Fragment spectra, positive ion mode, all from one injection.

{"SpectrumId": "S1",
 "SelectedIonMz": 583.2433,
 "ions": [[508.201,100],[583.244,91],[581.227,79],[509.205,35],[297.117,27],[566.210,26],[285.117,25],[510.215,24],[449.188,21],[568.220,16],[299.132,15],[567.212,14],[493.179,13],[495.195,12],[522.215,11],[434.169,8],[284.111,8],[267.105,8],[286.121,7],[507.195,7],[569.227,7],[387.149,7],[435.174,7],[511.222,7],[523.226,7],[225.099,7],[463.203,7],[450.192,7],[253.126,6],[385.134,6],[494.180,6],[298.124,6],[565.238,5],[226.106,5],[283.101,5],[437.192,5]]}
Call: Best ion formula, uncertain: C33H33N4O6+. The selected precursor is its M+2 isotope peak. Eluted at 5.8 min.

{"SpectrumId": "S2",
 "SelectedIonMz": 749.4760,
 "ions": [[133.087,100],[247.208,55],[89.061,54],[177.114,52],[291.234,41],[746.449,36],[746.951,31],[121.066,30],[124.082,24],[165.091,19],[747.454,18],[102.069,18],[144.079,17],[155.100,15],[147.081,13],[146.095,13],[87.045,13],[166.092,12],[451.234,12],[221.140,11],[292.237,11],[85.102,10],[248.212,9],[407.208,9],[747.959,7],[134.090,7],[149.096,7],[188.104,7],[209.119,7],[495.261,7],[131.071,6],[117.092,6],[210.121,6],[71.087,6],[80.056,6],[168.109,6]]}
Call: By mass alone: 89.061 C4H9O2+, 87.045 C4H7O2+, 85.102 C6H13+, 71.087 C5H11+. Often a marker: 89.061 (polyethylene glycol unit); isomers are possible. Formula: undetermined. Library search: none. Eluted at 6.9 min.

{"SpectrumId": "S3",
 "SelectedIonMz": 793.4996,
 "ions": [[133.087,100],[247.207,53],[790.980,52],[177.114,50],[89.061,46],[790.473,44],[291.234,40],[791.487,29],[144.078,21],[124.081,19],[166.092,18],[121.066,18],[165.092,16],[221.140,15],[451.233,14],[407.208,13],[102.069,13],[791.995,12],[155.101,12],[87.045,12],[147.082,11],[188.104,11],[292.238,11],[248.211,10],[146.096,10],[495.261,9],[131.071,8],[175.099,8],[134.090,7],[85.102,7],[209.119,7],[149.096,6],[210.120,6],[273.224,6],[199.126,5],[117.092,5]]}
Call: By mass alone: 89.061 C4H9O2+, 87.045 C4H7O2+, 85.102 C6H13+. Often a marker: 89.061 (polyethylene glycol unit); isomers are possible. Formula: undetermined. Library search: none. Eluted at 6.9 min.

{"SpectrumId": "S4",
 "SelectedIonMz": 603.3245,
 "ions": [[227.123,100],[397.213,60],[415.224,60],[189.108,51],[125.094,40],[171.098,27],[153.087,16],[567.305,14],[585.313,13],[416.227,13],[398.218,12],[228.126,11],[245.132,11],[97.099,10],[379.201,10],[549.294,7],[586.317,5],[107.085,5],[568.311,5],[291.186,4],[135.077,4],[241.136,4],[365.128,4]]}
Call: Neutral losses: H2O to 585.313, 2 H2O to 567.305. Formula: undetermined. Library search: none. Eluted at 5.9 min.

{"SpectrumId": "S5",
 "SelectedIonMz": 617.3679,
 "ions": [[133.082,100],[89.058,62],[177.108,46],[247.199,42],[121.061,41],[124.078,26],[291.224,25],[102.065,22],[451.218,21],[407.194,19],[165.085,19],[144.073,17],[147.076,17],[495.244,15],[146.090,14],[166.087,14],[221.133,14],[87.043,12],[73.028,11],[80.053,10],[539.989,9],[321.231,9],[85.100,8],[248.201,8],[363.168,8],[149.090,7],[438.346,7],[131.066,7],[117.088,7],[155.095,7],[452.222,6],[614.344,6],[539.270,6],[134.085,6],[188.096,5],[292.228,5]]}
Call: By mass alone: 149.090 C5H13N2O3+, 124.078 C7H10NO+, 87.043 C4H7O2+, 85.100 C6H13+, 73.028 C3H5O2+. Formula: undetermined. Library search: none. Eluted at 6.9 min.

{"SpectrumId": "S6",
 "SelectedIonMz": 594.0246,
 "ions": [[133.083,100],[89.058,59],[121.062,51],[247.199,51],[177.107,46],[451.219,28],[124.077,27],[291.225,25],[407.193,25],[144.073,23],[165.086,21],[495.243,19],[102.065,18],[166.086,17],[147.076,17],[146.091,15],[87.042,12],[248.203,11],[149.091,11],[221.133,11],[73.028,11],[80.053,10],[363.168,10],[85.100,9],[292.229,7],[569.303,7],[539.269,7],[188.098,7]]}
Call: By mass alone: 85.100 C6H13+, 73.028 C3H5O2+. Formula: undetermined. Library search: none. Eluted at 6.9 min.

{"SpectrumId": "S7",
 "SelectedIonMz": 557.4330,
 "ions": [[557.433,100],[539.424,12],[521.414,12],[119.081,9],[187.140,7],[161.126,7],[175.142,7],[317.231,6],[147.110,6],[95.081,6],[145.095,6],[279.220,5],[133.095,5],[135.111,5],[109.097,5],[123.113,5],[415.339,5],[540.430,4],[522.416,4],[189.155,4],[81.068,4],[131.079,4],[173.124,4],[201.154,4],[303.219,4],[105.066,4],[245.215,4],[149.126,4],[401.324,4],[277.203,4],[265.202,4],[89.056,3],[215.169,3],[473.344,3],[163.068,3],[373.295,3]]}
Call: Neutral losses: H2O to 539.424, 2 H2O to 521.414. By mass alone: 135.111 C5H15N2O2+. Formula: undetermined. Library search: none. Eluted at 6.6 min.

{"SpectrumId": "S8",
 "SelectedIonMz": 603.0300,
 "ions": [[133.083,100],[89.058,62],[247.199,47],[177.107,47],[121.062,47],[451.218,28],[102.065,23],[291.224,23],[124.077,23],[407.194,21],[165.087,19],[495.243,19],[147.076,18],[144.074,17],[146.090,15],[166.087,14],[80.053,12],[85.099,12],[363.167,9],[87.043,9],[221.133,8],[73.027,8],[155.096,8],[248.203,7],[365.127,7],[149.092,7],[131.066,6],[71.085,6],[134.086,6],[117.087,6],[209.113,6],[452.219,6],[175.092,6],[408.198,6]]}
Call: By mass alone: 124.077 C7H10NO+, 89.058 C4H9O2+, 87.043 C4H7O2+, 85.099 C6H13+, 73.027 C3H5O2+, 71.085 C5H11+. Often a marker: 89.058 (polyethylene glycol unit); isomers are possible. Formula: undetermined. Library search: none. Eluted at 6.9 min.

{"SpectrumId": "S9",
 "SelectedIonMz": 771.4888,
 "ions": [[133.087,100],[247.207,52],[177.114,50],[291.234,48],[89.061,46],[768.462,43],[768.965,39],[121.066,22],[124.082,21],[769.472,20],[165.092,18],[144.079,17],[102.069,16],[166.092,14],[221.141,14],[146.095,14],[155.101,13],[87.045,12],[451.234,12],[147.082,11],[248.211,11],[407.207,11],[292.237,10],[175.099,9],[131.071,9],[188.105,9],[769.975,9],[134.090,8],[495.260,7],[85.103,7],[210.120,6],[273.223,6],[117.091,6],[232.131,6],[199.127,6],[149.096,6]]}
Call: By mass alone: 89.061 C4H9O2+, 87.045 C4H7O2+, 85.103 C6H13+. Often a marker: 89.061 (polyethylene glycol unit); isomers are possible. Formula: undetermined. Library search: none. Eluted at 6.9 min.

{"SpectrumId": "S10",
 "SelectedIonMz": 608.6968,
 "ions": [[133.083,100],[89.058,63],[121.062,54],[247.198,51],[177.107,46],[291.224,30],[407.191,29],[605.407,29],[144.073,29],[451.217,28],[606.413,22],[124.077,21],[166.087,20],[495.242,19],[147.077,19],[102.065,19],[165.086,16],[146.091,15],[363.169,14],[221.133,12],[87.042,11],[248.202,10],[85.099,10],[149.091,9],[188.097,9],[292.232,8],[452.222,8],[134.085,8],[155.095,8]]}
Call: By mass alone: 146.091 C5H12N3O2+, 124.077 C7H10NO+. Formula: undetermined. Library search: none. Eluted at 6.9 min.

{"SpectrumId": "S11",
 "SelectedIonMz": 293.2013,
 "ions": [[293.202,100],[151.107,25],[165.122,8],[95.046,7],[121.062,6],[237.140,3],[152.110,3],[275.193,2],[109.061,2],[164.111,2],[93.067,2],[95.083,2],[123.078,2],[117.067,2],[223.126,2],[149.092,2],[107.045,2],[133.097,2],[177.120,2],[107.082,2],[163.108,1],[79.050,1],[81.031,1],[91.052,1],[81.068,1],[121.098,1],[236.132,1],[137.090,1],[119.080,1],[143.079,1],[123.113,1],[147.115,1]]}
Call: Neutral losses: C4H8 to 237.140. Formula: undetermined. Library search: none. Eluted at 6.3 min.

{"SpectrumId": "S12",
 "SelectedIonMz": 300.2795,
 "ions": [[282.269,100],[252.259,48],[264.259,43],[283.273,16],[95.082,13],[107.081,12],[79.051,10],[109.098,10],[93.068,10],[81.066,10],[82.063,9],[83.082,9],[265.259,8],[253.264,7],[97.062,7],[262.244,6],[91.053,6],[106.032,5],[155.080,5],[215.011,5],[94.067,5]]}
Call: Neutral losses: H2O to 282.269, 2 H2O to 264.259. Formula: undetermined. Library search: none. Eluted at 6.3 min.

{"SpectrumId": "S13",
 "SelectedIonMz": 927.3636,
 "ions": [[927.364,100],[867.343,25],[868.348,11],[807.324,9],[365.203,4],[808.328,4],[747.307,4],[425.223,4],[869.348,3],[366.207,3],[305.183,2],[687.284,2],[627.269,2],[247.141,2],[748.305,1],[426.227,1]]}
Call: Neutral losses: C2H4O2 to 867.343, C6H12O6 to 747.307. Formula: undetermined. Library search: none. Eluted at 5.9 min.

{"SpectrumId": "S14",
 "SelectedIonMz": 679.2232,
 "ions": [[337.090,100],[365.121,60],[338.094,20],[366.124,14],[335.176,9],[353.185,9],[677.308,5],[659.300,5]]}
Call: Ranked ion formulas (unconfirmed): C27H39N2O18+, score 0.10. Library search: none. Eluted at 6.6 min.

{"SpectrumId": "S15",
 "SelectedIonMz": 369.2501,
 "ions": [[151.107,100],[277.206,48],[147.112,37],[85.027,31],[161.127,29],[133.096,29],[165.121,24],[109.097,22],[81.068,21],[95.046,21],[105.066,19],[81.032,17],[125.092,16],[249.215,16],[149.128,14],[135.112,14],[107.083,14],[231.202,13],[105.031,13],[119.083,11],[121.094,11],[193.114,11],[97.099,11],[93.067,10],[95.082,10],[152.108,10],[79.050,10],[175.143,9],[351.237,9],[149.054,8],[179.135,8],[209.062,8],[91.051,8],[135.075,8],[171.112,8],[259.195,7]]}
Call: By mass alone: 147.112 C6H15N2O2+, 133.096 C5H13N2O2+. Ranked ion formulas (unconfirmed): C18H33N4O4+, score 0.35; C16H38N2O5P+, score 0.15. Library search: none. Eluted at 6.4 min.

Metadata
Organism or sample type: Homo sapiens
Instrument: maXis
Preparation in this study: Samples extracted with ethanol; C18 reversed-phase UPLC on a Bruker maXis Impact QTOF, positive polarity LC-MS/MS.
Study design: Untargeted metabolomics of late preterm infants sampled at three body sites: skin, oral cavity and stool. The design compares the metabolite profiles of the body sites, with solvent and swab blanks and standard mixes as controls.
Clinical group: healthy late preterm infant
Material: feces
Method: C18 RP-UPLC maXis Impact positive mode
